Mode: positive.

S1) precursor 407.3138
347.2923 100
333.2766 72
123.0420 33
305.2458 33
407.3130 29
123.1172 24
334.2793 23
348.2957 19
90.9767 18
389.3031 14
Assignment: C23H44NaO4+; most likely C23H44O4 as [M+Na]+. No structure assigned. (p = 0.78). Elutes at 385 s.
Fragment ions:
- 123.0420 = C5H8NaO2+
- 123.1172 = C9H15+
- 305.2458 = C18H34NaO2+
- 333.2766 = C20H38NaO2+
- 347.2923 = C21H40NaO2+
- 389.3031 = C23H42NaO3+
- 407.3130 = precursor

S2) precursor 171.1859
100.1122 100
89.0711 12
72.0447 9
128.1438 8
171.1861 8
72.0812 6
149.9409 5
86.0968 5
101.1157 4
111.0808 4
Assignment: C10H23N2+; most likely C10H22N2 as [M+H]+. No structure assigned. (p = 0.89). Elutes at 390 s.
Fragment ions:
- 72.0812 = C4H10N+
- 86.0968 = C5H12N+
- 100.1122 = C6H14N+
- 128.1438 = C8H18N+
- 171.1861 = precursor

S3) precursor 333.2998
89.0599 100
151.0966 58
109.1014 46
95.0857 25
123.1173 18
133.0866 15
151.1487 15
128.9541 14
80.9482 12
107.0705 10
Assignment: C19H41O4+; most likely C19H40O4 as [M+H]+. No structure assigned. Class: Organooxygen compounds. (p = 0.89). Elutes at 380 s.
Fragment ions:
- 95.0857 = C7H11+
- 107.0705 = C4H11O3+
- 109.1014 = C8H13+
- 123.1173 = C9H15+
- 151.0966 = C6H15O4+
- 151.1487 = C11H19+
Candidates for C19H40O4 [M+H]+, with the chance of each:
- 0.50 2-[2-(2-tridecoxyethoxy)ethoxy]ethanol, CCCCCCCCCCCCCOCCOCCOCCO
- 0.50 none of these

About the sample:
Species: Mus musculus
MS platform: Q Exactive
Sample metadata: material: feces
Study: Mono-Colonized GF Reporter Mice
